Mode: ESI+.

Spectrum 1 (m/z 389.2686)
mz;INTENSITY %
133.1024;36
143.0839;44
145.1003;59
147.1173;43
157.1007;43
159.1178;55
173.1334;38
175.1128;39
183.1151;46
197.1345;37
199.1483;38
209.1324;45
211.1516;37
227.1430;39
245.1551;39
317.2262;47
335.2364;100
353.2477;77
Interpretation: [M+H-H2O]+ of C24H38O5; a weak lead is CC(CCC(=O)O)C1CCC2C3C(=O)C(O)C4CC(O)CCC4(C)C3CCC12C or something close to it. (p = 0.53). RT = 4.9 min.
Ranked candidates: 3,12-Diketocholanic acid, CC(CCC(=O)O)C1CCC2C3CCC4CC(=O)CCC4(C)C3CC(=O)C12C as [M+H]+ 0.27; CC(CCC(=O)O)C1CCC2C3C(=O)C(O)C4CC(O)CCC4(C)C3CCC12C as [M+H-H2O]+ 0.06; 7-Ketodeoxycholic acid, CC(CCC(=O)O)C1CCC2C3C(=O)CC4CC(O)CCC4(C)C3CC(O)C12C as [M+H-H2O]+ 0.04; 3,7-Diketocholanic acid, CC(CCC(=O)O)C1CCC2C3C(=O)CC4CC(=O)CCC4(C)C3CCC12C as [M+H]+ 0.03; CC(CCC(=O)O)C1CCC2C3C(=O)CC4CC(O)CCC4(C)C3C(O)CC12C as [M+H-H2O]+ 0.03; none of these 0.57
Peak formulas, by exact mass: 353.2477 = C24H33O2+ (loss of 2 H2O); 335.2364 = C24H31O+ (loss of 3 H2O); 317.2262 = C24H29+ (loss of H8O4); 227.1430 = C16H19O+; 209.1324 = C16H17+; 199.1483 = C15H19+; 157.1007 = C12H13+; 147.1173 = C11H15+; 145.1003 = C11H13+

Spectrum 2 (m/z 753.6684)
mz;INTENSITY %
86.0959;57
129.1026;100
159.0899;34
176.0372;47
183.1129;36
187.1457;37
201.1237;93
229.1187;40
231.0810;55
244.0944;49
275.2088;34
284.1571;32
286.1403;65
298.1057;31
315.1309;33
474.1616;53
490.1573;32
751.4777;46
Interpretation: Low-mass fragments fit 129.1026 C6H13N2O+, 86.0959 C5H12N+. RT = 6.3 min

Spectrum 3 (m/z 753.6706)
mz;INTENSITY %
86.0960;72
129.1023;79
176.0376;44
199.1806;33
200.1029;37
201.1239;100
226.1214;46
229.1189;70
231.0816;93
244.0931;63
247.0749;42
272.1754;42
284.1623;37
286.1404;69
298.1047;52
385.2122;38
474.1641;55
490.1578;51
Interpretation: Low-mass fragments fit 129.1023 C6H13N2O+, 86.0960 C5H12N+. RT = 6.6 min

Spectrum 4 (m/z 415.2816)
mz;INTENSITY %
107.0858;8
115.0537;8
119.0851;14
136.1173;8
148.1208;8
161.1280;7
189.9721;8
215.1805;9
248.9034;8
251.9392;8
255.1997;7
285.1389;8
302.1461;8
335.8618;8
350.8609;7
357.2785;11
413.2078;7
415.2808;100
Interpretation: Best ion formula, uncertain: C24H40NaO4+. RT = 6.0 min

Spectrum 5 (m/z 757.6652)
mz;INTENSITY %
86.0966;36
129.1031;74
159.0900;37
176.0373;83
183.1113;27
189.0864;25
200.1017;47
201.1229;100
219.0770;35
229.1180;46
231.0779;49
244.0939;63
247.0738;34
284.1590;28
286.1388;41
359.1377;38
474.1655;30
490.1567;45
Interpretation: Low-mass fragments fit 86.0966 C5H12N+. RT = 6.7 min

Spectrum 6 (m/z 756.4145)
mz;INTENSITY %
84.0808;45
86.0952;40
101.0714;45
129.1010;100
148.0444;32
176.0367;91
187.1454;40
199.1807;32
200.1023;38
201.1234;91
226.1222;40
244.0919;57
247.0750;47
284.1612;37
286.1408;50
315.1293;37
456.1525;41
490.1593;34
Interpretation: Low-mass fragments fit 101.0714 C4H9N2O+, 84.0808 C5H10N+. RT = 6.4 min

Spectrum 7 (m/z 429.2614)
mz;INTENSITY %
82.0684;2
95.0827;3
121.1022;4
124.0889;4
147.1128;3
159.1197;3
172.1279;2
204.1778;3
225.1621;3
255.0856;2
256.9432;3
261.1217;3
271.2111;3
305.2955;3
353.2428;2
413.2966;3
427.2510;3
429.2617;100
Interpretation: Best ion formula, uncertain: C24H38NaO5+. RT = 5.0 min

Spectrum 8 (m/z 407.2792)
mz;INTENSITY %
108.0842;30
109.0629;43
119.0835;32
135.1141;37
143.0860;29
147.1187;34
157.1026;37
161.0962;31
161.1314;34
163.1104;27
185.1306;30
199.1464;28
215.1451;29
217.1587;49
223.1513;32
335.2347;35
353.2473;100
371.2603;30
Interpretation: Composition C24H39O5+; not identified further. RT = 5.2 min

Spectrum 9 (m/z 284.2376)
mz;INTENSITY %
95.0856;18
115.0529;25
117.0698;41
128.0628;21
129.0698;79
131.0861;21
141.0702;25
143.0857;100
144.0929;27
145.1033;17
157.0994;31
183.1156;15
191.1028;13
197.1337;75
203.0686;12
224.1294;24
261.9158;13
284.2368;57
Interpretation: Best ion formula, uncertain: C20H30N+. RT = 5.3 min

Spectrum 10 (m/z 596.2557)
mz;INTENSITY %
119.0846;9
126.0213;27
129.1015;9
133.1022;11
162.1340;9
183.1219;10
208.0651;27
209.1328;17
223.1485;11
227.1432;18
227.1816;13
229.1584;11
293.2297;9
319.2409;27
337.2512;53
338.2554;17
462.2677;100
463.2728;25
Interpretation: [M+H]+ of C26H45NO10S2; a weak lead is 3-Sulfocholyltaurine, CC(CCC(=O)NCCS(=O)(=O)O)C1CCC2C3C(O)CC4CC(OS(=O)(=O)O)CCC4(C)C3CC(O)C12C or something close to it. (p = 0.52). RT = 4.9 min.
Ranked candidates for C26H45NO10S2 [M+H]+: 3-Sulfocholyltaurine, CC(CCC(=O)NCCS(=O)(=O)O)C1CCC2C3C(O)CC4CC(OS(=O)(=O)O)CCC4(C)C3CC(O)C12C 0.40; CC(CCC(=O)NCCS(=O)(=O)O)C1CCC2C3C(OS(=O)(=O)O)CC4CC(O)CCC4(C)C3CC(O)C12C 0.13; CC(CCC(=O)NCCS(=O)(=O)O)C1CCC2C3C(OS(=O)(=O)O)C(O)C4CC(O)CCC4(C)C3CCC12C 0.06; none of these 0.41
Peak formulas, by exact mass: 337.2512 = C24H33O+; 319.2409 = C24H31+; 293.2297 = C19H33S+; 229.1584 = C16H21O+; 227.1816 = C14H27S+; 227.1432 = C16H19O+; 223.1485 = C17H19+; 209.1328 = C16H17+; 126.0213 = C2H8NO3S+; 119.0846 = C9H11+

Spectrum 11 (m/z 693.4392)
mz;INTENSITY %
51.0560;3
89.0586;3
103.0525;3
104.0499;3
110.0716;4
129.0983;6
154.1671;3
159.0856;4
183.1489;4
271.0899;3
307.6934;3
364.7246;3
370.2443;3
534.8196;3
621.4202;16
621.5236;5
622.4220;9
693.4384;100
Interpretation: Low-mass fragments fit 104.0499 C7H6N+, 89.0586 C4H9O2+. RT = 5.9 min

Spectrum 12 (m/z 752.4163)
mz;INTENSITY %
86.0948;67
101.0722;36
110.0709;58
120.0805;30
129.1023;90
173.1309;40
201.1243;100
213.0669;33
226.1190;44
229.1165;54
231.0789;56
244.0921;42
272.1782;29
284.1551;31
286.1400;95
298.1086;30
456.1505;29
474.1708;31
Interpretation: Low-mass fragments fit 129.1023 C6H13N2O+, 120.0805 C8H10N+. RT = 5.8 min

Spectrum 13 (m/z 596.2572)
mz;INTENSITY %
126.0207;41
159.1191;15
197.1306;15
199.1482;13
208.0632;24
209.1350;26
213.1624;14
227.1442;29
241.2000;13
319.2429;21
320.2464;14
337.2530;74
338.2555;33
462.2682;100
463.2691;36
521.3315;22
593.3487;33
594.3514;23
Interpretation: [M+H]+ of C26H45NO10S2; a weak lead is 3-Sulfocholyltaurine, CC(CCC(=O)NCCS(=O)(=O)O)C1CCC2C3C(O)CC4CC(OS(=O)(=O)O)CCC4(C)C3CC(O)C12C or something close to it. (p = 0.52). RT = 4.8 min.
Ranked candidates for C26H45NO10S2 [M+H]+: 3-Sulfocholyltaurine, CC(CCC(=O)NCCS(=O)(=O)O)C1CCC2C3C(O)CC4CC(OS(=O)(=O)O)CCC4(C)C3CC(O)C12C 0.40; CC(CCC(=O)NCCS(=O)(=O)O)C1CCC2C3C(OS(=O)(=O)O)CC4CC(O)CCC4(C)C3CC(O)C12C 0.13; CC(CCC(=O)NCCS(=O)(=O)O)C1CCC2C3C(OS(=O)(=O)O)C(O)C4CC(O)CCC4(C)C3CCC12C 0.06; none of these 0.41
Peak formulas, by exact mass: 337.2530 = C24H33O+; 213.1624 = C16H21+; 209.1350 = C13H21S+; 208.0632 = C7H14NO4S+; 199.1482 = C15H19+; 159.1191 = C9H19S+; 126.0207 = C2H8NO3S+

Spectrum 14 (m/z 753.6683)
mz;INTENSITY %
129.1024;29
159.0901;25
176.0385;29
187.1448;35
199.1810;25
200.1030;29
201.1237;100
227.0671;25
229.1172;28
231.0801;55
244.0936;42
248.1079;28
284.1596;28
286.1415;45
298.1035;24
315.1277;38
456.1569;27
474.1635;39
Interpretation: Low-mass fragments fit 129.1024 C6H13N2O+. RT = 7.1 min

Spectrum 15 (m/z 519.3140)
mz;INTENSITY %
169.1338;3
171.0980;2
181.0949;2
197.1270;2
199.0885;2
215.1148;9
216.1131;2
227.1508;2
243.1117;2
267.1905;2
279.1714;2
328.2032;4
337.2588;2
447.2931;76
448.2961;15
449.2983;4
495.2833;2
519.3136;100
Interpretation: Likely formula C24H48O10 ([M+Na]+, ion C24H48NaO10+). Class: Carboxylic acids and derivatives. A better scan would help confirm this. (p = 0.79). RT = 5.0 min.
Ranked candidates for C24H48O10 [M+Na]+: CC(O)COC(C)COC(C)COC(C)COC(C)COC(C)COC(C)COCCC(=O)O 0.16; CC(O)COC(C)COC(C)COC(C)COC(C)COC(C)COC(C)COC(C)C(=O)O (in silico) 0.03; none of these 0.81

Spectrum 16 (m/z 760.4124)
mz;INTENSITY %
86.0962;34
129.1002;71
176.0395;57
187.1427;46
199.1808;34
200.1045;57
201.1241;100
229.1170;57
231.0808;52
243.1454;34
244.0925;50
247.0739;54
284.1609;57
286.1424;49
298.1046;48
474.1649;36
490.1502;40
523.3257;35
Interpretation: Low-mass fragments fit 86.0962 C5H12N+. RT = 6.5 min

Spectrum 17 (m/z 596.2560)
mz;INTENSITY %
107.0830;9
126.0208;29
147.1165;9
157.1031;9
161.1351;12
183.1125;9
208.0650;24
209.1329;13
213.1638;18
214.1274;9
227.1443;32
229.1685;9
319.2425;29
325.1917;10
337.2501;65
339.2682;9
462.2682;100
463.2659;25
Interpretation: [M+H]+ of C26H45NO10S2; a weak lead is 3-Sulfocholyltaurine, CC(CCC(=O)NCCS(=O)(=O)O)C1CCC2C3C(O)CC4CC(OS(=O)(=O)O)CCC4(C)C3CC(O)C12C or something close to it. Class: Steroids and steroid derivatives. (p = 0.52). RT = 5.1 min.
Ranked candidates for C26H45NO10S2 [M+H]+: 3-Sulfocholyltaurine, CC(CCC(=O)NCCS(=O)(=O)O)C1CCC2C3C(O)CC4CC(OS(=O)(=O)O)CCC4(C)C3CC(O)C12C 0.40; CC(CCC(=O)NCCS(=O)(=O)O)C1CCC2C3C(OS(=O)(=O)O)CC4CC(O)CCC4(C)C3CC(O)C12C 0.13; CC(CCC(=O)NCCS(=O)(=O)O)C1CCC2C3C(OS(=O)(=O)O)C(O)C4CC(O)CCC4(C)C3CCC12C 0.06; none of these 0.41
Peak formulas, by exact mass: 339.2682 = C24H35O+; 337.2501 = C24H33O+; 319.2425 = C24H31+; 213.1638 = C16H21+; 209.1329 = C16H17+; 161.1351 = C9H21S+; 147.1165 = C11H15+; 126.0208 = C2H8NO3S+

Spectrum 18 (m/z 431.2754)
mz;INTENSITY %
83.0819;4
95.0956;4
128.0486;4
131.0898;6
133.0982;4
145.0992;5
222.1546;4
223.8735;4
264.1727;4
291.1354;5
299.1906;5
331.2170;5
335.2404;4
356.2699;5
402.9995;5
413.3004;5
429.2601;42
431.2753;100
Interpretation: Best ion formula, uncertain: C24H40NaO5+. A better scan would help confirm this. RT = 5.0 min

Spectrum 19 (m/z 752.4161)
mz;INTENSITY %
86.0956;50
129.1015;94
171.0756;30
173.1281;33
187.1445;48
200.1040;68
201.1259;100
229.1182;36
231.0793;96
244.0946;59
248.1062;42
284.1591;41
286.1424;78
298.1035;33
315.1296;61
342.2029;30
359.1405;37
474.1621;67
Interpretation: Low-mass fragments fit 171.0756 C7H11N2O3+, 86.0956 C5H12N+. RT = 7.2 min

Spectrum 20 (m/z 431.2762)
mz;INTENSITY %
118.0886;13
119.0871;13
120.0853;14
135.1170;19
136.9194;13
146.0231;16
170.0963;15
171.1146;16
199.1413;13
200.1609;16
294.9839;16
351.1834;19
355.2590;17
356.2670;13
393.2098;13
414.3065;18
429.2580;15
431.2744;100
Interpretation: Composition C24H40NaO5+; not identified further. A better scan would help confirm this. RT = 4.7 min

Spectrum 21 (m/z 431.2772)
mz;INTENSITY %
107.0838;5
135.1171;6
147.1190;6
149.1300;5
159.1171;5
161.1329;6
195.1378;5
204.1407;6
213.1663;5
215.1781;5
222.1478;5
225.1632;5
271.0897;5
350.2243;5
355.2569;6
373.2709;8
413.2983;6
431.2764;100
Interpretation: Best ion formula, uncertain: C24H40NaO5+. RT = 4.9 min

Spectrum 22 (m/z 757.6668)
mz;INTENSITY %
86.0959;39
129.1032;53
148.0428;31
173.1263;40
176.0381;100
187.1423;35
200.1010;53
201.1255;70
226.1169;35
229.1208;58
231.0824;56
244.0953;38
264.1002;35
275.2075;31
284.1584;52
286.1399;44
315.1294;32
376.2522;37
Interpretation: Low-mass fragments fit 86.0959 C5H12N+. RT = 6.9 min

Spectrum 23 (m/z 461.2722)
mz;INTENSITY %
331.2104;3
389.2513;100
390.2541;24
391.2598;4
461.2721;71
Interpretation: Likely formula C21H42O9 ([M+Na]+, ion C21H42NaO9+). (p = 0.78). RT = 4.6 min.
Ranked candidates for C21H42O9 [M+Na]+: CC(O)COC(C)COC(C)COC(C)COC(C)COC(C)COCCC(=O)O 0.24; CC(O)COC(C)COC(C)COC(C)COC(C)COC(C)COC(C)C(=O)O (in silico) 0.11; none of these 0.65

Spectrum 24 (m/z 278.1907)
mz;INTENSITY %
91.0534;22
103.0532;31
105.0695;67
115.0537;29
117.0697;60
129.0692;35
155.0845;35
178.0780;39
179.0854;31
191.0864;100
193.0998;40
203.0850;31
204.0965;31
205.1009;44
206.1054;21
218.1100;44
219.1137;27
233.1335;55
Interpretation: Composition C20H24N+; not identified further. (p = 1.00). RT = 5.9 min.
Peak formulas, by exact mass: 205.1009 = C16H13+ (loss of C4H11N); 193.0998 = C15H13+ (loss of C5H11N); 179.0854 = C14H11+ (loss of C6H13N); 178.0780 = C14H10+•; 155.0845 = C12H11+; 129.0692 = C10H9+; 117.0697 = C9H9+; 115.0537 = C9H7+; 105.0695 = C8H9+; 103.0532 = C8H7+; 91.0534 = C7H7+

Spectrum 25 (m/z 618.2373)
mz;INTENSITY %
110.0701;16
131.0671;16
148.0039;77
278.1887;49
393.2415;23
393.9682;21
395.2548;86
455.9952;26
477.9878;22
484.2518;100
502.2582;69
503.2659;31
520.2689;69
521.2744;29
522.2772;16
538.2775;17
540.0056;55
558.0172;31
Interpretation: [M+Na]+ of C26H45NO10S2; a weak lead is 3-Sulfocholyltaurine, CC(CCC(=O)NCCS(=O)(=O)O)C1CCC2C3C(O)CC4CC(OS(=O)(=O)O)CCC4(C)C3CC(O)C12C or something close to it. Class: Steroids and steroid derivatives. (p = 0.51). RT = 4.6 min.
Ranked candidates for C26H45NO10S2 [M+Na]+: 3-Sulfocholyltaurine, CC(CCC(=O)NCCS(=O)(=O)O)C1CCC2C3C(O)CC4CC(OS(=O)(=O)O)CCC4(C)C3CC(O)C12C 0.24; CC(CCC(=O)NCCS(=O)(=O)O)C1CCC2C3C(OS(=O)(=O)O)CC4CC(O)CCC4(C)C3CC(O)C12C 0.06; none of these 0.70
Peak formulas, by exact mass: 538.2775 = C26H45NNaO7S+ (loss of SO3); 522.2772 = C26H43NaO9+•; 520.2689 = C26H43NNaO6S+ (loss of H2O4S); 148.0039 = C2H7NNaO3S+

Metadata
Source: Mus musculus
Mass spectrometer: maXis
Treatment: HMO in drinking water
Method: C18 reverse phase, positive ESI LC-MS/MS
Time: day of treatment: d3
Material: feces
Treatment stage: Treatment
Accession: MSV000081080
